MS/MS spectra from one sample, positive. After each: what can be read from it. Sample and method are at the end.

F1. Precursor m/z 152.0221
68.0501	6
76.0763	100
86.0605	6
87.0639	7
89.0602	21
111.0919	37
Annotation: Tentative composition C4H7KN3O+. This ion alone may not settle the call. Some main peaks are unassigned, so the spectrum may be mixed. Observed at 1.8 min.

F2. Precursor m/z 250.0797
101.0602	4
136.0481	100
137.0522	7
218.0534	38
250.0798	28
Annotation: Tentative composition C9H13N3NaO4+. Estimated probability 0.51. Observed at 1.7 min.
Peak assignments: 101.0602 = C5H9O2+ | 136.0481 = C4H7N3NaO+ | 218.0534 = C8H9N3NaO3+ (loss of CH4O) | 250.0798 = precursor

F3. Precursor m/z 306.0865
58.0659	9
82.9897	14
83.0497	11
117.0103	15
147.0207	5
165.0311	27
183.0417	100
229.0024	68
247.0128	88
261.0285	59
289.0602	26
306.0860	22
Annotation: Precursor loses NH3 to 289.0602, C2H7N to 261.0285, C3H9N to 247.0128. Small ions: 83.0497 C5H7O+. Formula: undetermined. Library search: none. Observed at 1.7 min.

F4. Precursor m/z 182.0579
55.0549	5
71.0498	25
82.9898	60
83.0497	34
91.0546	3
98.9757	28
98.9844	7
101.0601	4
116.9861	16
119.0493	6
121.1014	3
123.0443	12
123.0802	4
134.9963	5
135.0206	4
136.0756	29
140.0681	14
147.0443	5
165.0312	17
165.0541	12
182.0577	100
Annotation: Tentative composition C10H9NNaO+. This ion alone may not settle the call. Estimated probability 0.81. Observed at 1.8 min.
Peak assignments: 55.0549 = C4H7+ | 71.0498 = C4H7O+ | 83.0497 = C5H7O+ (loss of C5H2NNa) | 91.0546 = C7H7+ (loss of C3H2NNaO) | 119.0493 = C8H7O+ (loss of C2H2NNa) | 165.0312 = C10H6NaO+ (loss of NH3) | 182.0577 = precursor

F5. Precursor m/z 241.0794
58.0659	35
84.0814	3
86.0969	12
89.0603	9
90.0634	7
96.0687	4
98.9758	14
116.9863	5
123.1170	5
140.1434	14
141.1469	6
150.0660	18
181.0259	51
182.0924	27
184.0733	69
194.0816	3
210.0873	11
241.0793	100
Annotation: Small ions: 89.0603 C4H9O2+, 86.0969 C5H12N+. Formula: undetermined. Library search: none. Observed at 1.8 min.

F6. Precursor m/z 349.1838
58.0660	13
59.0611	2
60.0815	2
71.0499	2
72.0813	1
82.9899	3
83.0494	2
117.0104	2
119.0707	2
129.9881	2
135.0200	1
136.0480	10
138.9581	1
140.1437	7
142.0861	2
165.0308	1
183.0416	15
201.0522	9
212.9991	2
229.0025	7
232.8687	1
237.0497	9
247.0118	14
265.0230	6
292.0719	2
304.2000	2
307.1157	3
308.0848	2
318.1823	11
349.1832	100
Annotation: Tentative composition C14H30NaO8+. This ion alone may not settle the call. Observed at 1.8 min.

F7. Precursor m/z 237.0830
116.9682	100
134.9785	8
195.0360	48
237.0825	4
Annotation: Likely calcium adduct ion: CaC8H21O3S+. Estimated probability 0.93. Observed at 1.8 min.

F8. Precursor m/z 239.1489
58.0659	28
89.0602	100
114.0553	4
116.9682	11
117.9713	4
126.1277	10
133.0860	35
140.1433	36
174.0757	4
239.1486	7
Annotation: Tentatively pentaethylene glycol, OCCOCCOCCOCCOCCO (C10H22O6, [M+H]+). Estimated probability 0.61. Observed at 1.7 min.
Peak assignments: 89.0602 = C4H9O2+ | 133.0860 = C6H13O3+ | 239.1486 = precursor
Possible structures for C10H22O6 [M+H]+ (probability): pentaethylene glycol, OCCOCCOCCOCCOCCO: 61% | other: 39%

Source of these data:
Sample origin: Homo sapiens
Instrument: Q-Exactive MS
Study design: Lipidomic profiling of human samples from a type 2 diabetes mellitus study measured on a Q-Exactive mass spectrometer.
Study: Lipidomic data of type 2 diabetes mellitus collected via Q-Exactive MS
Keywords: metabolomics
MassIVE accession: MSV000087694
